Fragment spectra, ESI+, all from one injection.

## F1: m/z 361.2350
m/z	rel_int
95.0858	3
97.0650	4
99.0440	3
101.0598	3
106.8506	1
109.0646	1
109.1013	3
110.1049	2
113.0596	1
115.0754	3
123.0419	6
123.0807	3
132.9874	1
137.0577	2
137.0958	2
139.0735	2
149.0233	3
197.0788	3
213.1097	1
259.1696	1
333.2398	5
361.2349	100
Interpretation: Best ion formula, uncertain: C20H34NaO4+. (p = 0.64). Retention 10.7 min.
Peak assignments: 361.2349 precursor; 333.2398 C19H34NaO3+ (CO lost); 259.1696 C17H23O2+ (C3H11NaO2 lost); 213.1097 C9H18NaO4+ (C11H16 lost); 197.0788 C8H14NaO4+ (C12H20 lost); 139.0735 C6H12NaO2+; 137.0958 C9H13O+; 115.0754 C6H11O2+; 113.0596 C6H9O2+; 109.1013 C8H13+; 109.0646 C7H9O+; 101.0598 C5H9O2+; 99.0440 C5H7O2+; 97.0650 C6H9O+; 95.0858 C7H11+

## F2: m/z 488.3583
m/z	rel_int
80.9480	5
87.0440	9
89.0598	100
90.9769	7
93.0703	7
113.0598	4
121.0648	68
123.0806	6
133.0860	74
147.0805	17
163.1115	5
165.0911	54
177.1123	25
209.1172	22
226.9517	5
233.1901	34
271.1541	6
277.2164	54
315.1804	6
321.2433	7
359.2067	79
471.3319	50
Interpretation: Likely CC(C)(C)CC(C)(C)c1ccc(OCCOCCOCCOCCOCCOCCO)cc1 (C26H46O7, [M+NH4]+). Class: Benzene and substituted derivatives. (p = 0.77). Retention 10.4 min.
Possible structures for C26H46O7 [M+NH4]+ (probability): CC(C)(C)CC(C)(C)c1ccc(OCCOCCOCCOCCOCCOCCO)cc1 0.77; none of these 0.23
Peak assignments: 471.3319 C26H47O7+ (NH3 lost); 359.2067 C18H31O7+ (*c1ccc(OCCOCCOCCOCCOCCOCCO)cc1); 315.1804 C16H27O6+ (C10H23NO lost); 271.1541 C14H23O5+; 233.1901 C16H25O+ (*CCOc1ccc(C(C)(C)CC(C)(C)C)cc1); 209.1172 C12H17O3+; 165.0911 C10H13O2+; 163.1115 C11H15O+; 147.0805 C10H11O+; 121.0648 C8H9O+; 113.0598 C6H9O2+; 93.0703 C7H9+; 87.0440 C4H7O2+

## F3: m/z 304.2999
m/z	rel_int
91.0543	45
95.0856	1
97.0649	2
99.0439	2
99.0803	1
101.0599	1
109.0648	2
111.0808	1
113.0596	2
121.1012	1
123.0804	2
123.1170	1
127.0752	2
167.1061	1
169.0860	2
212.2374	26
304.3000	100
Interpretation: Benzododecinium, CCCCCCCCCCCC[N+](C)(C)Cc1ccccc1 or a close isomer (C21H38N, [M]+). Class: Benzene and substituted derivatives. This scan alone may not settle the call. (p = 0.90). Retention 10.1 min.
Possible structures for C21H38N [M]+ (probability): Benzododecinium, CCCCCCCCCCCC[N+](C)(C)Cc1ccccc1 0.90; none of these 0.10
Peak assignments: 304.3000 precursor; 212.2374 C14H30N+ (C7H8 lost); 91.0543 C7H7+

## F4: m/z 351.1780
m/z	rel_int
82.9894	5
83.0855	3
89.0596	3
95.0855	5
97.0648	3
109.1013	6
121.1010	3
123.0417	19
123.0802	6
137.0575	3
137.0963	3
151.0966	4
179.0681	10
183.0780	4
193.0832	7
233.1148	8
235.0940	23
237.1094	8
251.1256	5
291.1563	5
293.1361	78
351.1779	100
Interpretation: Ion C17H28NaO6+, likely [M+Na]+ of C17H28O6; structure open. (p = 0.85). Retention 10.9 min.
Peak assignments: 351.1779 precursor; 293.1361 C14H22NaO5+ (C3H6O lost); 291.1563 C15H24NaO4+ (C2H4O2 lost); 251.1256 C12H20NaO4+ (C5H8O2 lost); 237.1094 C11H18NaO4+ (C6H10O2 lost); 235.0940 C11H16NaO4+ (C6H12O2 lost); 233.1148 C12H18NaO3+ (C5H10O3 lost); 193.0832 C9H14NaO3+ (C8H14O3 lost); 151.0966 C6H15O4+; 137.0963 C9H13O+; 109.1013 C8H13+; 95.0855 C7H11+; 83.0855 C6H11+

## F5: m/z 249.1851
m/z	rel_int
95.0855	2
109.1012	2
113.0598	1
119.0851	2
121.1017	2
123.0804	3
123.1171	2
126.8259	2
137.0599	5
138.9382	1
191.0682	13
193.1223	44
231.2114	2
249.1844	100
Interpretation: Ion C16H25O2+, likely [M+H]+ of C16H24O2; structure open. (p = 0.89). Retention 10.3 min.
Possible structures for C16H24O2 [M+H]+ (probability): 3',5'-Bis(tert-butyl)-4'-hydroxyacetophenone, CC(=O)c1cc(C(C)(C)C)c(O)c(C(C)(C)C)c1 0.30; none of these 0.70
Peak assignments: 249.1844 precursor; 193.1223 C12H17O2+ (C4H8 lost); 123.1171 C9H15+ (C7H10O2 lost); 119.0851 C9H11+ (C7H14O2 lost); 109.1012 C8H13+ (C8H12O2 lost); 95.0855 C7H11+ (C9H14O2 lost)

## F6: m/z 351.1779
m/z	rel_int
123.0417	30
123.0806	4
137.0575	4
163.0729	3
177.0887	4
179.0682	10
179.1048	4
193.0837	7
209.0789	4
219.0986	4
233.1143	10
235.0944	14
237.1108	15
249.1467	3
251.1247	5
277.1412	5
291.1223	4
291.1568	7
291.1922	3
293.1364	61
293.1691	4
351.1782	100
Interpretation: Ion C17H28NaO6+, likely [M+Na]+ of C17H28O6; structure open. (p = 0.86). Retention 9.5 min.
Peak assignments: 351.1782 precursor; 293.1364 C14H22NaO5+ (C3H6O lost); 291.1568 C15H24NaO4+ (C2H4O2 lost); 277.1412 C14H22NaO4+ (C3H6O2 lost); 251.1247 C12H20NaO4+ (C5H8O2 lost); 249.1467 C13H22NaO3+ (C4H6O3 lost); 237.1108 C11H18NaO4+ (C6H10O2 lost); 235.0944 C11H16NaO4+ (C6H12O2 lost); 233.1143 C12H18NaO3+ (C5H10O3 lost); 219.0986 C11H16NaO3+ (C6H12O3 lost); 209.0789 C9H14NaO4+ (C8H14O2 lost); 193.0837 C9H14NaO3+ (C8H14O3 lost); 179.1048 C9H16NaO2+ (C8H12O4 lost); 177.0887 C9H14NaO2+ (C8H14O4 lost); 163.0729 C8H12NaO2+ (C9H16O4 lost)

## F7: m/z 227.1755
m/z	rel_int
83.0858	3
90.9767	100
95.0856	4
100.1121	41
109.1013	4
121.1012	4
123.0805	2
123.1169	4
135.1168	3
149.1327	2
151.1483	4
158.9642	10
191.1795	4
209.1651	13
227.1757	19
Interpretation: Best ion formula, uncertain: C12H23N2O2+. The call may need more than this one scan. Some main peaks are unassigned, so the spectrum may be mixed. Retention 9.9 min.

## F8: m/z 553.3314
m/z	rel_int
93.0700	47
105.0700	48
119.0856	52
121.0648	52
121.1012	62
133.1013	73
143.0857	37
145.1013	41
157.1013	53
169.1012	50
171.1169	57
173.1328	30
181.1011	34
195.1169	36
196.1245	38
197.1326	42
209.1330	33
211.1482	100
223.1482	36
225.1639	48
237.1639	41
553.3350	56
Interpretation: Tentative formulas, best first: C37H45O4+ (score 0.78, explains 100%). The first would be C37H44O4 as [M+H]+. If C37H45O4+: peaks explained: 237.1639 C18H21+, 225.1639 C17H21+, 223.1482 C17H19+, 211.1482 C16H19+, 209.1330 C16H17+, 197.1326 C15H17+, 195.1169 C15H15+, 181.1011 C14H13+, 173.1328 C13H17+, 171.1169 C13H15+, 169.1012 C13H13+, 157.1013 C12H13+, 145.1013 C11H13+, 143.0857 C11H11+, 133.1013 C10H13+, 121.1012 C9H13+, 121.0648 C8H9O+, 119.0856 C9H11+, 105.0700 C8H9+, 93.0700 C7H9+. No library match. Retention 10.8 min.

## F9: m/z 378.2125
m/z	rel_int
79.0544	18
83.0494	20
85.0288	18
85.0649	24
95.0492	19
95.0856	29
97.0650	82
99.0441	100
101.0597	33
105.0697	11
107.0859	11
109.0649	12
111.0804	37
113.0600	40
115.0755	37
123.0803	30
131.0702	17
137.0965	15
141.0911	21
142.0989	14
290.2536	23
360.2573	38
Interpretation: Best ion formula, uncertain: C17H32NO8+. (p = 0.60). Retention 10.4 min.
Peak assignments: 141.0911 C8H13O2+; 137.0965 C9H13O+; 131.0702 C6H11O3+; 115.0755 C6H11O2+; 113.0600 C6H9O2+; 111.0804 C7H11O+; 109.0649 C7H9O+; 107.0859 C8H11+; 105.0697 C8H9+; 101.0597 C5H9O2+; 99.0441 C5H7O2+; 97.0650 C6H9O+; 95.0856 C7H11+; 95.0492 C6H7O+; 85.0649 C5H9O+; 85.0288 C4H5O2+; 83.0494 C5H7O+; 79.0544 C6H7+

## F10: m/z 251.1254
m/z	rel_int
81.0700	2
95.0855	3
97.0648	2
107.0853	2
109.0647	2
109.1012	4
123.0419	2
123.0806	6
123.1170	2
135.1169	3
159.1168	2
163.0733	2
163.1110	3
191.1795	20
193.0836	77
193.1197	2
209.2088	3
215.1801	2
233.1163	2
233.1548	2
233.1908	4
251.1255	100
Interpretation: Best ion formula, uncertain: C12H20NaO4+. (p = 0.83). Retention 9.5 min.
Peak assignments: 251.1255 precursor; 193.0836 C9H14NaO3+ (C3H6O lost); 109.1012 C8H13+ (C4H7NaO4 lost)

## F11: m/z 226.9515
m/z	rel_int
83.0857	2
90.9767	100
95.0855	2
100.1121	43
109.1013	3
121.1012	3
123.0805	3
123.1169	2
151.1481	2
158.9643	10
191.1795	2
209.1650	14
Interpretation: Probably not a sample metabolite as such: salt cluster ion, C3H3O6Na4+. (p = 0.97). Retention 9.9 min.

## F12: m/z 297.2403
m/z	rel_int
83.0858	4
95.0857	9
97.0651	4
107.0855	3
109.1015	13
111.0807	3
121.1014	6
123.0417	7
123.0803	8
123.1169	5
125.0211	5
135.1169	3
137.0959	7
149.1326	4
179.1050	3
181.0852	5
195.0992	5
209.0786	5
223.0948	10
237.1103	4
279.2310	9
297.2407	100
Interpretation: Low-mass fragments fit 137.0959 C9H13O+, 97.0651 C6H9O+, 95.0857 C7H11+, 83.0858 C6H11+. No confident formula. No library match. Retention 10.9 min.

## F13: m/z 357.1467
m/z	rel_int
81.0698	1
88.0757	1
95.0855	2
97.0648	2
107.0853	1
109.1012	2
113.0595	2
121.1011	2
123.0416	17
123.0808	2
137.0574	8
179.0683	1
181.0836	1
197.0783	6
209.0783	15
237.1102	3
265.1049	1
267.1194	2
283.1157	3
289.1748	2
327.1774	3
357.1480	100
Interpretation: Low-mass fragments fit 121.1011 C9H13+, 113.0595 C6H9O2+, 109.1012 C8H13+, 107.0853 C8H11+, 97.0648 C6H9O+, 95.0855 C7H11+, 88.0757 C4H10NO+, 81.0698 C6H9+. No confident formula. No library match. Retention 10.4 min.

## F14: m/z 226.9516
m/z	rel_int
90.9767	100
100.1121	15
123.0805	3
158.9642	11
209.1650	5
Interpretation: Reads as inorganic or metal-containing ion. (p = 0.80). Retention 11.0 min.

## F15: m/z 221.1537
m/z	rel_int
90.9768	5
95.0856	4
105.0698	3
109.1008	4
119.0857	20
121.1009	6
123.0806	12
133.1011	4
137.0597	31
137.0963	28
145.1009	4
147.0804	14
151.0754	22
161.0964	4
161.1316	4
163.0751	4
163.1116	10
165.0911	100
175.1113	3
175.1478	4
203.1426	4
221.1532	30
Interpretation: [M+H]+ of C14H20O2; best candidate, uncertain: 2,6-Di-tert-butyl-1,4-benzoquinone, CC(C)(C)C1=CC(=O)C=C(C(C)(C)C)C1=O. (p = 0.63). Retention 10.2 min.
Possible structures for C14H20O2 [M+H]+ (probability): 2,6-Di-tert-butyl-1,4-benzoquinone, CC(C)(C)C1=CC(=O)C=C(C(C)(C)C)C1=O 0.63; CC(C)(C)C1=CC(=O)C(C(C)(C)C)=CC1=O 0.07; 2,2,5,7,8-Pentamethyl-6-chromanol, Cc1c(C)c2c(c(C)c1O)CCC(C)(C)O2 0.06; 2,6-di(butan-2-yl)cyclohexa-2,5-diene-1,4-dione, CCC(C)C1=CC(=O)C=C(C(C)CC)C1=O 0.04; none of these 0.20
Peak assignments: 221.1532 precursor; 165.0911 C10H13O2+ (C4H8 lost); 163.1116 C11H15O+ (C3H6O lost); 163.0751 C10H11O2+ (C4H10 lost); 161.1316 C12H17+ (C2H4O2 lost); 151.0754 C9H11O2+ (C5H10 lost); 147.0804 C10H11O+ (C4H10O lost); 137.0963 C9H13O+ (C5H8O lost); 133.1011 C10H13+ (C4H8O2 lost); 121.1009 C9H13+ (C5H8O2 lost); 119.0857 C9H11+ (C5H10O2 lost)

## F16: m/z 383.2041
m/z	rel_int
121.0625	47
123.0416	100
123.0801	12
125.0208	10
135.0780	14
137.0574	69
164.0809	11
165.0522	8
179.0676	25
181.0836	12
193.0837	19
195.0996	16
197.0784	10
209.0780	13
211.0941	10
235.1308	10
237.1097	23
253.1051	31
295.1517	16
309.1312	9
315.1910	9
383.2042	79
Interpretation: Ion C18H32NaO7+, likely [M+Na]+ of C18H32O7; structure open. (p = 0.81). Retention 10.6 min.
Peak assignments: 383.2042 precursor; 309.1312 C14H22NaO6+ (C4H10O lost); 295.1517 C14H24NaO5+ (C4H8O2 lost); 253.1051 C11H18NaO5+ (C7H14O2 lost); 237.1097 C11H18NaO4+ (C7H14O3 lost); 235.1308 C12H20NaO3+ (C6H12O4 lost); 211.0941 C9H16NaO4+ (C9H16O3 lost); 209.0780 C9H14NaO4+ (C9H18O3 lost); 197.0784 C8H14NaO4+ (C10H18O3 lost); 195.0996 C9H16NaO3+ (C9H16O4 lost); 193.0837 C9H14NaO3+ (C9H18O4 lost); 181.0836 C8H14NaO3+; 165.0522 C7H10NaO3+; 135.0780 C7H12NaO+; 125.0208 C4H6NaO3+; 121.0625 C6H10NaO+

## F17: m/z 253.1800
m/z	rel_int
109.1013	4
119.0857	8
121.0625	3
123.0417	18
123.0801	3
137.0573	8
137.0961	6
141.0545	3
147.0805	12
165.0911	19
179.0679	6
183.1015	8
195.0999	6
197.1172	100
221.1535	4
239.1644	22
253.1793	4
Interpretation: Ion C15H25O3+, likely [M+H]+ of C15H24O3; structure open. (p = 0.89). Retention 10.1 min.
Peak assignments: 253.1793 precursor; 239.1644 C14H23O3+ (CH2 lost); 197.1172 C11H17O3+ (C4H8 lost); 183.1015 C10H15O3+ (C5H10 lost); 165.0911 C10H13O2+ (C5H12O lost); 137.0961 C9H13O+ (C6H12O2 lost); 119.0857 C9H11+ (C6H14O3 lost)

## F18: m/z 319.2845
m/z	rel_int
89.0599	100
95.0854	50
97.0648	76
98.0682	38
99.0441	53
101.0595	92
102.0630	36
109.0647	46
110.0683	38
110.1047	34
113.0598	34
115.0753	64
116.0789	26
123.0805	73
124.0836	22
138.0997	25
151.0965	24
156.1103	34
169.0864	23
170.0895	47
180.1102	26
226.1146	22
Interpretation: [M+H]+ of C18H38O4; a weak lead is Triethylene Glycol Monododecyl Ether, CCCCCCCCCCCCOCCOCCOCCO or something close to it. (p = 0.54). Retention 11.0 min.
Peak assignments: 151.0965 C6H15O4+ (C12H24 lost); 115.0753 C6H11O2+; 113.0598 C6H9O2+; 109.0647 C7H9O+; 101.0595 C5H9O2+; 99.0441 C5H7O2+; 97.0648 C6H9O+; 95.0854 C7H11+

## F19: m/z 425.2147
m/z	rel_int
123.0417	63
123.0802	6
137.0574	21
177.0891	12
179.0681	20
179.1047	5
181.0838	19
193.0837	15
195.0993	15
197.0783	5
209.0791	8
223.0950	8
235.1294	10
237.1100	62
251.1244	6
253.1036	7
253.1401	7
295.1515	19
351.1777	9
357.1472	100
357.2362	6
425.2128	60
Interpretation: Ion C20H34NaO8+, likely [M+Na]+ of C20H34O8; structure open. (p = 0.72). Retention 10.6 min.
Peak assignments: 425.2128 precursor; 351.1777 C17H28NaO6+ (C3H6O2 lost); 295.1515 C14H24NaO5+ (C6H10O3 lost); 237.1100 C11H18NaO4+ (C9H16O4 lost); 223.0950 C10H16NaO4+; 209.0791 C9H14NaO4+; 197.0783 C8H14NaO4+; 195.0993 C9H16NaO3+; 193.0837 C9H14NaO3+; 181.0838 C8H14NaO3+; 179.1047 C9H16NaO2+; 177.0891 C9H14NaO2+

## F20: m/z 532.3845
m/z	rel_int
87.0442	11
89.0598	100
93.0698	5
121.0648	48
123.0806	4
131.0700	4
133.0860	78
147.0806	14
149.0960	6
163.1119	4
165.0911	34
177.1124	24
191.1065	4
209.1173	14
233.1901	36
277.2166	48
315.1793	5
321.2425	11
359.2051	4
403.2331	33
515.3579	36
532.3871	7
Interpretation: Likely CC(C)(C)CC(C)(C)c1ccc(OCCOCCOCCOCCOCCOCCOCCO)cc1 (C28H50O8, [M+NH4]+). Class: Benzene and substituted derivatives. (p = 0.74). Retention 10.4 min.
Possible structures for C28H50O8 [M+NH4]+ (probability): CC(C)(C)CC(C)(C)c1ccc(OCCOCCOCCOCCOCCOCCOCCO)cc1 0.74; none of these 0.26
Peak assignments: 532.3871 precursor; 515.3579 C28H51O8+ (NH3 lost); 403.2331 C20H35O8+ (*c1ccc(OCCOCCOCCOCCOCCOCCOCCO)cc1); 277.2166 C18H29O2+ (*CCOCCOc1ccc(C(C)(C)CC(C)(C)C)cc1); 233.1901 C16H25O+ (*CCOc1ccc(C(C)(C)CC(C)(C)C)cc1); 209.1173 C12H17O3+; 165.0911 C10H13O2+; 163.1119 C11H15O+; 149.0960 C10H13O+; 147.0806 C10H11O+; 121.0648 C8H9O+; 93.0698 C7H9+; 87.0442 C4H7O2+

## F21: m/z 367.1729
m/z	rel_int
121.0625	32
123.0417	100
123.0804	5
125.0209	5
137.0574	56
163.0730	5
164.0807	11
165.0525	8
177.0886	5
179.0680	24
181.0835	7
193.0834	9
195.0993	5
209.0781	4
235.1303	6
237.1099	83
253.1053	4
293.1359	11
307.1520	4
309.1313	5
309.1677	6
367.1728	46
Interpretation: Ion C17H28NaO7+, likely [M+Na]+ of C17H28O7; structure open. (p = 0.84). Retention 9.4 min.
Peak assignments: 367.1728 precursor; 309.1677 C15H26NaO5+ (C2H2O2 lost); 309.1313 C14H22NaO6+ (C3H6O lost); 307.1520 C15H24NaO5+ (C2H4O2 lost); 293.1359 C14H22NaO5+ (C3H6O2 lost); 253.1053 C11H18NaO5+ (C6H10O2 lost); 237.1099 C11H18NaO4+ (C6H10O3 lost); 235.1303 C12H20NaO3+ (C5H8O4 lost); 195.0993 C9H16NaO3+ (C8H12O4 lost); 193.0834 C9H14NaO3+ (C8H14O4 lost); 181.0835 C8H14NaO3+ (C9H14O4 lost); 177.0886 C9H14NaO2+ (C8H14O5 lost); 165.0525 C7H10NaO3+; 163.0730 C8H12NaO2+; 125.0209 C4H6NaO3+; 121.0625 C6H10NaO+

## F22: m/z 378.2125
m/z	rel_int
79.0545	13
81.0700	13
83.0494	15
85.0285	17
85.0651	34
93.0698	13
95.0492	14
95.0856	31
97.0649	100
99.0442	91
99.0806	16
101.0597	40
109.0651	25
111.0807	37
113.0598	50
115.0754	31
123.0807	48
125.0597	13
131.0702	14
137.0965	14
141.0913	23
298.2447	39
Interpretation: Best ion formula, uncertain: C17H32NO8+. (p = 0.81). Retention 10.9 min.
Peak assignments: 141.0913 C8H13O2+; 137.0965 C9H13O+; 131.0702 C6H11O3+; 125.0597 C7H9O2+; 115.0754 C6H11O2+; 113.0598 C6H9O2+; 111.0807 C7H11O+; 109.0651 C7H9O+; 101.0597 C5H9O2+; 99.0806 C6H11O+; 99.0442 C5H7O2+; 97.0649 C6H9O+; 95.0856 C7H11+; 95.0492 C6H7O+; 93.0698 C7H9+; 85.0651 C5H9O+; 85.0285 C4H5O2+; 83.0494 C5H7O+; 81.0700 C6H9+; 79.0545 C6H7+

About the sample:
Study organism: Coral
MS platform: Q Exactive
Study: Coral Organelles
